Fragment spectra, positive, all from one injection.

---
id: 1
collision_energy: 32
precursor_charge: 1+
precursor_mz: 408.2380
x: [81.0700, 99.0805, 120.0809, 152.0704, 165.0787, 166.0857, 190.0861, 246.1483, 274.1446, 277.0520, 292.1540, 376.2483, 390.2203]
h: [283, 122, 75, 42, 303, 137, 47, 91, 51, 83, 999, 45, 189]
Formula candidates: C22H34NO6+ 0.81. If C22H34NO6+: fragments: 292.1540 C16H22NO4+, 274.1446 C16H20NO3+, 246.1483 C15H20NO2+, 190.0861 C11H12NO2+, 166.0857 C9H12NO2+, 152.0704 C8H10NO2+, 120.0809 C8H10N+, 99.0805 C6H11O+, 81.0700 C6H9+. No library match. RT 486 s.

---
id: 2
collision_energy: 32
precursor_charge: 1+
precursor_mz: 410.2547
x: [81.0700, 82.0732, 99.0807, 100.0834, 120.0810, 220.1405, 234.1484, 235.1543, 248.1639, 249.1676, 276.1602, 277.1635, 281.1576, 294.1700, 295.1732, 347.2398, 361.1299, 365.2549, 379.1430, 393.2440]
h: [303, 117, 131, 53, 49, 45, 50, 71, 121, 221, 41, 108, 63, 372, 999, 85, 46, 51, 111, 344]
Composition C22H36NO6+; not identified further. A better scan would help confirm this. Some main peaks are unassigned, so the spectrum may be mixed. RT 486 s.

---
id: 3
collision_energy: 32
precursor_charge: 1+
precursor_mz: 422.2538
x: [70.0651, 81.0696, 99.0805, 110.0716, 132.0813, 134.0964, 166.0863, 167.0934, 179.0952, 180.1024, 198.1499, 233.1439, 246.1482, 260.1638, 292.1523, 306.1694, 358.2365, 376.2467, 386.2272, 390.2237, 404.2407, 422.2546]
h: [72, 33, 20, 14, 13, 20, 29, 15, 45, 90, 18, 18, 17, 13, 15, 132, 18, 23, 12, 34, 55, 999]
ion: ["C4H8N+", "C6H9+", "C6H11O+", null, "C9H10N+", "C9H12N+", "C9H12NO2+", "C9H13NO2+•", null, "C10H14NO2+", "C11H20NO2+", null, "C15H20NO2+", "C16H22NO2+", null, "C17H24NO4+", null, null, null, null, null, "C23H36NO6+ precursor"]
Best ion formula, uncertain: C23H36NO6+. RT 484 s.

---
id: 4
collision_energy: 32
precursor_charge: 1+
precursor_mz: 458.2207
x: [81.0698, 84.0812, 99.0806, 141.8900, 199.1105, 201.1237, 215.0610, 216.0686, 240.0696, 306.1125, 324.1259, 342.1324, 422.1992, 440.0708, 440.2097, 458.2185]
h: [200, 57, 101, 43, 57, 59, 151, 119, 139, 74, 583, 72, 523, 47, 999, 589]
ion: ["C6H9+", "C5H10N+", "C6H11O+", null, null, null, "C9H13NO3S+•", "C9H14NO3S+", "C11H14NO3S+", null, "C16H22NO4S+", null, "C22H32NO5S+ (loss of 2 H2O)", null, "C22H34NO6S+ (loss of H2O)", "C22H36NO7S+ precursor"]
Best ion formula, uncertain: C22H36NO7S+. A better scan would help confirm this. RT 487 s.

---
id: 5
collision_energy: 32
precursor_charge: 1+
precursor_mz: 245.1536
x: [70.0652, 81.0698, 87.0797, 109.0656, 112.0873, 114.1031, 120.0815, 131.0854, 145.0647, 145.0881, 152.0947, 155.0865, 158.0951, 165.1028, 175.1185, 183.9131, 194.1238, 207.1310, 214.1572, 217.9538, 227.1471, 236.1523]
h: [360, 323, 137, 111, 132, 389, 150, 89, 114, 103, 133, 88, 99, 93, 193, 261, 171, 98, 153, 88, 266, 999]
By mass alone: 131.0854 C10H11+, 112.0873 C5H10N3+, 81.0698 C6H9+, 70.0652 C4H8N+. Often a marker: 70.0652 (proline immonium); isomers are possible. No formula scored well. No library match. The spectrum may be mixed. RT 487 s.

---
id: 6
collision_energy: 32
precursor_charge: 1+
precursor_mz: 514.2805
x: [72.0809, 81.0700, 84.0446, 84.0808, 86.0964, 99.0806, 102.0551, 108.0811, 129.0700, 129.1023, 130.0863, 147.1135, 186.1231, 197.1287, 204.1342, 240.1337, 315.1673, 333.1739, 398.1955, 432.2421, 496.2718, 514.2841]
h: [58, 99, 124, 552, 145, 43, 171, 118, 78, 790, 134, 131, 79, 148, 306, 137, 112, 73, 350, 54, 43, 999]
By mass alone: 147.1135 C6H15N2O2+, 130.0863 C6H12NO2+, 129.1023 C6H13N2O+, 129.0700 C10H9+, 108.0811 C7H10N+, 102.0551 C4H8NO2+, 99.0806 C6H11O+, 86.0964 C5H12N+, 84.0808 C5H10N+, 84.0446 C4H6NO+, 81.0700 C6H9+, 72.0809 C4H10N+. Often a marker: 86.0964 (leucine or isoleucine immonium), 84.0808 (lysine or pipecolate immonium), 84.0446 (glutamate or glutamine fragment); isomers are possible. No formula scored well. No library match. The spectrum may be mixed. RT 486 s.

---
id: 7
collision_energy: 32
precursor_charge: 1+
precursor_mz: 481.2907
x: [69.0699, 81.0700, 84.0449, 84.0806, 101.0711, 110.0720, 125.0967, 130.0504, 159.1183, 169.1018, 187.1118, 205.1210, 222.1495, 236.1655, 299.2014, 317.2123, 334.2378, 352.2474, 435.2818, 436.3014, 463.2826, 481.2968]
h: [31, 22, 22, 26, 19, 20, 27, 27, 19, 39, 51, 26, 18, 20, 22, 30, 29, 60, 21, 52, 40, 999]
Precursor loses C5H7NO3 to 352.2474. By mass alone: 169.1018 C13H13+, 130.0504 C5H8NO3+, 125.0967 C8H13O+, 101.0711 C4H9N2O+, 84.0806 C5H10N+, 84.0449 C4H6NO+, 81.0700 C6H9+, 69.0699 C5H9+. Often a marker: 84.0806 (lysine or pipecolate immonium), 84.0449 (glutamate or glutamine fragment); isomers are possible. No formula scored well. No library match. RT 486 s.

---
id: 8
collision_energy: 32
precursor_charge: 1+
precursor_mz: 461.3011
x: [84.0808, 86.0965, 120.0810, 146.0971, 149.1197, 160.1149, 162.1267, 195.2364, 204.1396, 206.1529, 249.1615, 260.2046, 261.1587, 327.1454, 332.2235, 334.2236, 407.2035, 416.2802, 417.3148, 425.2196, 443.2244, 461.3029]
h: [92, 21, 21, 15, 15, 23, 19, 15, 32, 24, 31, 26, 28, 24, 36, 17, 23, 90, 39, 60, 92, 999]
Best ion formula, uncertain: C26H41N2O5+. A better scan would help confirm this. RT 484 s.

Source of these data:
Source: Homo sapiens
Instrument: Thermo Q Exactive HF-X Orbitrap
Study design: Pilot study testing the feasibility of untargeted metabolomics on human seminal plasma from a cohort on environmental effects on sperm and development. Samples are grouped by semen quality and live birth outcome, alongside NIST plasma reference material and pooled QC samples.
Material: seminal plasma
Clinical group: normal semen quality
Birth outcome: Not-live birth
Run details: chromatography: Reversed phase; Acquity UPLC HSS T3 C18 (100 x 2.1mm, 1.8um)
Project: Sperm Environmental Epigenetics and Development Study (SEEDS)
